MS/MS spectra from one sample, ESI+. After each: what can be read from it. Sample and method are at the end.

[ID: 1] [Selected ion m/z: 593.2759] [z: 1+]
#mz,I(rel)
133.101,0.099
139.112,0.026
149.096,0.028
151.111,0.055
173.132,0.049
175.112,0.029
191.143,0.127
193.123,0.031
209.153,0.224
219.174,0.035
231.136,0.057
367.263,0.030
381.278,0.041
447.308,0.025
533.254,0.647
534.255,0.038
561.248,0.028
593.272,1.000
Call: Mass differences fit C2H4O2 to 533.254. Small ions: 173.132 C13H17+, 151.111 C10H15O+, 133.101 C10H13+. Eluted at 10.8 min.

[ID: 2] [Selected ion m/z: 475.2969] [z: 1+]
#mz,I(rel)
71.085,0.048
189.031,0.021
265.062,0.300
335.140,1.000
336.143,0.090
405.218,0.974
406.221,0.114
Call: Ion formula probably C28H44O4P+. Likely class: Organic phosphoric acids and derivatives. Eluted at 11.3 min.
Peaks: 71.085 C5H11+; 265.062 C13H14O4P+; 335.140 C18H24O4P+; 405.218 C23H34O4P+

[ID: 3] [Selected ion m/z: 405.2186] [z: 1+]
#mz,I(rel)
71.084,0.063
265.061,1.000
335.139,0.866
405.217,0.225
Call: Ion C23H34O4P+, likely [M+H]+ of C23H33O4P; structure open. Likely class: Organic phosphoric acids and derivatives. Eluted at 11.3 min.
Possible structures for C23H33O4P [M+H]+ (probability): CCC(C)(C)c1ccc(OP(=O)(OC)Oc2ccc(C(C)(C)CC)cc2)cc1 (in silico) (0.17); none of these (0.83)
Peaks: 71.084 C5H11+; 265.061 C13H14O4P+; 335.139 C18H24O4P+; 405.217 C23H34O4P+ precursor

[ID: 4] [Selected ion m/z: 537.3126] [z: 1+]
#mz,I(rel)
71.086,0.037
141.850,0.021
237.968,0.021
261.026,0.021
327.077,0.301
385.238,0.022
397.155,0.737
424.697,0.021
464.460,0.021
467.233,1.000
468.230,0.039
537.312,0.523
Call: Ion formula probably C33H46O4P+. Likely class: Organic phosphoric acids and derivatives. Eluted at 11.7 min.
Possible structures for C33H45O4P [M+H]+ (probability): tris[4-(2-methylbutan-2-yl)phenyl] phosphate, CCC(C)(C)c1ccc(OP(=O)(Oc2ccc(C(C)(C)CC)cc2)Oc2ccc(C(C)(C)CC)cc2)cc1 (0.36); tris[2-(2-methylbutan-2-yl)phenyl] phosphate, CCC(C)(C)c1ccccc1OP(=O)(Oc1ccccc1C(C)(C)CC)Oc1ccccc1C(C)(C)CC (0.10); tris(2-pentylphenyl) phosphate, CCCCCc1ccccc1OP(=O)(Oc1ccccc1CCCCC)Oc1ccccc1CCCCC (0.04); tris(4-pentylphenyl) phosphate, CCCCCc1ccc(OP(=O)(Oc2ccc(CCCCC)cc2)Oc2ccc(CCCCC)cc2)cc1 (0.04); none of these (0.46)
Peaks: 327.077 C18H16O4P+; 397.155 C23H26O4P+; 467.233 C28H36O4P+; 537.312 C33H46O4P+ precursor

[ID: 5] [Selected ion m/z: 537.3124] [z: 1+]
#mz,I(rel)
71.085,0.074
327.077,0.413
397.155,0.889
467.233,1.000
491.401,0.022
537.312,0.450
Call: Ion C33H46O4P+, likely [M+H]+ of C33H45O4P; structure open. Likely class: Organic phosphoric acids and derivatives. Eluted at 12.0 min.
Possible structures for C33H45O4P [M+H]+ (probability): tris[4-(2-methylbutan-2-yl)phenyl] phosphate, CCC(C)(C)c1ccc(OP(=O)(Oc2ccc(C(C)(C)CC)cc2)Oc2ccc(C(C)(C)CC)cc2)cc1 (0.49); tris[2-(2-methylbutan-2-yl)phenyl] phosphate, CCC(C)(C)c1ccccc1OP(=O)(Oc1ccccc1C(C)(C)CC)Oc1ccccc1C(C)(C)CC (0.05); none of these (0.46)
Peaks: 71.085 C5H11+; 327.077 C18H16O4P+; 397.155 C23H26O4P+; 467.233 C28H36O4P+; 537.312 C33H46O4P+ precursor

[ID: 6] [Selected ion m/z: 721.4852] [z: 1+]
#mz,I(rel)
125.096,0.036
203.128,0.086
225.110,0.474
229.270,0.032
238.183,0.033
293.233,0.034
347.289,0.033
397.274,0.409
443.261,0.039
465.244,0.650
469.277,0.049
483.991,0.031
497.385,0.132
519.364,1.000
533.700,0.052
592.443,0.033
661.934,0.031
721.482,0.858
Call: Ion formula probably C39H70NaO10+. Eluted at 12.1 min.
Peaks: 225.110 C10H18NaO4+; 465.244 C23H38NaO8+; 519.364 C29H52NaO6+; 721.482 C39H70NaO10+ precursor

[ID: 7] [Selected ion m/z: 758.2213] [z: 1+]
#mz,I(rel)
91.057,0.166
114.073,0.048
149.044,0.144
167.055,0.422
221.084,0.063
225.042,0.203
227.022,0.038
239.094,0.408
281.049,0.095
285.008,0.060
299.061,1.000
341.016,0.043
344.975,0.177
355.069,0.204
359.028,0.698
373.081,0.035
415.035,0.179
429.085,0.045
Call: Reads as siloxane background ion. Eluted at 12.2 min.

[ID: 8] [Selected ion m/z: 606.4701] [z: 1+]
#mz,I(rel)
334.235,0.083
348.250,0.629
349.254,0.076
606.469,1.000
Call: Ion formula probably C34H65NNaO6+. Eluted at 12.5 min.
Peaks: 334.235 C18H33NNaO3+; 348.250 C19H35NNaO3+; 606.469 C34H65NNaO6+ precursor

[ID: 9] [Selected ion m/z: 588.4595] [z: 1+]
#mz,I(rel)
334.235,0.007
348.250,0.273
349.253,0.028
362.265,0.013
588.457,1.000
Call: Ion C34H63NNaO5+, likely [M+Na]+ of C34H63NO5; structure open. Likely class: Carboxylic acids and derivatives. Eluted at 13.0 min.
Possible structures for C34H63NO5 [M+Na]+ (probability): CC(C)CCCCCCCC=CCCC(=O)OC(CCCCCCCCCCCC(C)C)CC(=O)NCC(=O)O (0.30); CCCCCC=CCCCCCCCC(=O)OC(CCCCCCCC)CCCCCCCC(=O)NCC(=O)O (0.14); 2-[9-[(Z)-tetradec-9-enoyl]oxyoctadecanoylamino]acetic acid, CCCCC=CCCCCCCCC(=O)OC(CCCCCCCCC)CCCCCCCC(=O)NCC(=O)O (0.03); none of these (0.53)
Peaks: 348.250 C19H35NNaO3+; 362.265 C20H37NNaO3+; 588.457 C34H63NNaO5+ precursor

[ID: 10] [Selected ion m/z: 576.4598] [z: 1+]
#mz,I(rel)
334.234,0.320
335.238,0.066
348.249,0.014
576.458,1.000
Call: Likely NAGly 15:0/16:0, CCCCCCCCCCCCCCC(=O)OC(CCCCCCCC)CCCCCCC(=O)NCC(=O)O or a close isomer (C33H63NO5, [M+Na]+). Likely class: Carboxylic acids and derivatives. Eluted at 13.1 min.
Possible structures for C33H63NO5 [M+Na]+ (probability): Topostin B-553, CCCCCCCCCCCCCC(CC(=O)NCC(=O)O)OC(=O)CCCCCCCCCCCC(C)C (0.29); NAGly 15:0/16:0, CCCCCCCCCCCCCCC(=O)OC(CCCCCCCC)CCCCCCC(=O)NCC(=O)O (0.26); CC(C)CCCCCCCCCCCC(=O)OC(CCCCCCCCCCC(C)C)CC(=O)NCC(=O)O (0.08); CC(C)CCCCCCCCCCCC(CC(=O)NCC(=O)O)OC(=O)CCCCCCCCCCC(C)C (0.05); none of these (0.32)
Peaks: 334.234 C18H33NNaO3+; 348.249 C19H35NNaO3+; 576.458 C33H63NNaO5+ precursor

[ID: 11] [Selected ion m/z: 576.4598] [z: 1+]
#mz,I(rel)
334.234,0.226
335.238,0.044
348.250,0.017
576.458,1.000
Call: Likely NAGly 15:0/16:0, CCCCCCCCCCCCCCC(=O)OC(CCCCCCCC)CCCCCCC(=O)NCC(=O)O or a close isomer (C33H63NO5, [M+Na]+). Likely class: Carboxylic acids and derivatives. Eluted at 13.2 min.
Possible structures for C33H63NO5 [M+Na]+ (probability): Topostin B-553, CCCCCCCCCCCCCC(CC(=O)NCC(=O)O)OC(=O)CCCCCCCCCCCC(C)C (0.29); NAGly 15:0/16:0, CCCCCCCCCCCCCCC(=O)OC(CCCCCCCC)CCCCCCC(=O)NCC(=O)O (0.26); CC(C)CCCCCCCCCCCC(=O)OC(CCCCCCCCCCC(C)C)CC(=O)NCC(=O)O (0.08); CC(C)CCCCCCCCCCCC(CC(=O)NCC(=O)O)OC(=O)CCCCCCCCCCC(C)C (0.05); none of these (0.32)
Peaks: 334.234 C18H33NNaO3+; 348.250 C19H35NNaO3+; 576.458 C33H63NNaO5+ precursor

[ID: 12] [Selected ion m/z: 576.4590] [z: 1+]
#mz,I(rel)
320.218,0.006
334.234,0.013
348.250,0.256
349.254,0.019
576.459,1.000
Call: Ion C33H63NNaO5+, likely [M+Na]+ of C33H63NO5; structure open. Likely class: Carboxylic acids and derivatives. Eluted at 13.5 min.
Possible structures for C33H63NO5 [M+Na]+ (probability): CC(C)CCCCCCCCCCCC(CC(=O)NCC(=O)O)OC(=O)CCCCCCCCCCC(C)C (0.19); 2-(9-tetradecanoyloxyheptadecanoylamino)acetic acid, CCCCCCCCCCCCCC(=O)OC(CCCCCCCC)CCCCCCCC(=O)NCC(=O)O (0.09); CCCCCCCCCCCCCC(=O)OC(CCCCCCCCCCCC(C)C)CC(=O)NCC(=O)O (0.04); none of these (0.68)
Peaks: 334.234 C18H33NNaO3+; 348.250 C19H35NNaO3+; 576.459 C33H63NNaO5+ precursor

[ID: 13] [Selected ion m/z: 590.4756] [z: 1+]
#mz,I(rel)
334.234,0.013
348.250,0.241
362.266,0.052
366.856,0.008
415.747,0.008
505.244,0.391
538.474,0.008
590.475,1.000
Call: Ion formula C34H65NNaO5+; adduct and structure open. A better scan would help confirm this. Eluted at 13.8 min.

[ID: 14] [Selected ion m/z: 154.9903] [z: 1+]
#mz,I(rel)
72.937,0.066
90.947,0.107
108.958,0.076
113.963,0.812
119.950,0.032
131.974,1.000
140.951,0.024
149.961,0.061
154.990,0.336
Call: Reads as inorganic or metal-containing ion. Eluted at 14.0 min.

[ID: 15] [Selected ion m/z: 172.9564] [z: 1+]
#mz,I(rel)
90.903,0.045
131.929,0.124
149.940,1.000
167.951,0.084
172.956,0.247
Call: Reads as inorganic or metal-containing ion. Eluted at 14.0 min.

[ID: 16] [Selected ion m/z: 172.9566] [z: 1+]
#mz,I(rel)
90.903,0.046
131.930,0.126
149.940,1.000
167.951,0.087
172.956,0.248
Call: Reads as inorganic or metal-containing ion. Eluted at 14.0 min.

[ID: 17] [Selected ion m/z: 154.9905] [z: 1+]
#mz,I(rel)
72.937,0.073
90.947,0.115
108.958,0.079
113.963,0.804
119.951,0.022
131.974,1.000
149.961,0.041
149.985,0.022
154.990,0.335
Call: Reads as inorganic or metal-containing ion. Eluted at 14.0 min.

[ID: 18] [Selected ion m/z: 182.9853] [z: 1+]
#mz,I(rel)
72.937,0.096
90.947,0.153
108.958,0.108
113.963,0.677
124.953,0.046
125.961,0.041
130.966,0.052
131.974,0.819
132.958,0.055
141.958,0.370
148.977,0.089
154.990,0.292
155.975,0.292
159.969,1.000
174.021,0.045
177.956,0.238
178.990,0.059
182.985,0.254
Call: Reads as inorganic or metal-containing ion. Eluted at 14.0 min.

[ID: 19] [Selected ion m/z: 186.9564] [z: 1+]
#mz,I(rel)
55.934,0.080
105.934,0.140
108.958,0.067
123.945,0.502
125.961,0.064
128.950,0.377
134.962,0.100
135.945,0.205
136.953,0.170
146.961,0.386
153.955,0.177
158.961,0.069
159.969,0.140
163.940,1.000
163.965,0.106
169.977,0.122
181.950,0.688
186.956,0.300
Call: Reads as inorganic or metal-containing ion. Eluted at 14.0 min.

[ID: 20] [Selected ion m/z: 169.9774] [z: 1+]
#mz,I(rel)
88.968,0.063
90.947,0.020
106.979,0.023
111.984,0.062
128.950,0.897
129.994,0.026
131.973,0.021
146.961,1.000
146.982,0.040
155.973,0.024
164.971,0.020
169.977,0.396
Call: Reads as inorganic or metal-containing ion. Eluted at 14.0 min.

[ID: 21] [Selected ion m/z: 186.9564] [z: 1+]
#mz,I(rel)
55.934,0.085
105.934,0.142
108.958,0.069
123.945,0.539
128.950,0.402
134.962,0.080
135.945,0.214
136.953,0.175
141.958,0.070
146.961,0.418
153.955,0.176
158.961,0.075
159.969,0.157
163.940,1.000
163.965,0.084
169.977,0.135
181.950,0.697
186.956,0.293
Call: Reads as inorganic or metal-containing ion. Eluted at 14.1 min.

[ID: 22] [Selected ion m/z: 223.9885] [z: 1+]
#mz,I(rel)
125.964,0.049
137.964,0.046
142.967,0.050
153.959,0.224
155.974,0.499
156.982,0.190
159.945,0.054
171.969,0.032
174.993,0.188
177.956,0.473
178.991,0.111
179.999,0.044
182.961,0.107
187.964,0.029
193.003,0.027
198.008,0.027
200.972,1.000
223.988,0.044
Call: Reads as inorganic or metal-containing ion. Eluted at 14.1 min.

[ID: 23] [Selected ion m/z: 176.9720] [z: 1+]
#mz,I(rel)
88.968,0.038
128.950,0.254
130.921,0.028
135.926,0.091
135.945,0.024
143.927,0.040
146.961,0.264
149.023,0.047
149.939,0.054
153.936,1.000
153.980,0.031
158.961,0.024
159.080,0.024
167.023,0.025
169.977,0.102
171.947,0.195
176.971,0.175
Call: Reads as inorganic or metal-containing ion. Eluted at 14.1 min.

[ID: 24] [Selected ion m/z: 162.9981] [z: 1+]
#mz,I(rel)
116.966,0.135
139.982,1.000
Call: Reads as inorganic or metal-containing ion. A better scan would help confirm this. Eluted at 14.1 min.

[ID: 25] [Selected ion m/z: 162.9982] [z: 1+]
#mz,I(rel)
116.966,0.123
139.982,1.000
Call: Reads as inorganic or metal-containing ion. A better scan would help confirm this. Eluted at 14.1 min.

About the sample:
Source given for the study: environmental samples
Mass spectrometer: LTQ Orbitrap Elite
Extract: PPL solid-phase extraction
Method: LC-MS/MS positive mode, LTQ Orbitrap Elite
Site: Border Field
Material: seawater or river water
Latitude and longitude as deposited: 32.54 N, 117.13 W
Setting: surf zone
Data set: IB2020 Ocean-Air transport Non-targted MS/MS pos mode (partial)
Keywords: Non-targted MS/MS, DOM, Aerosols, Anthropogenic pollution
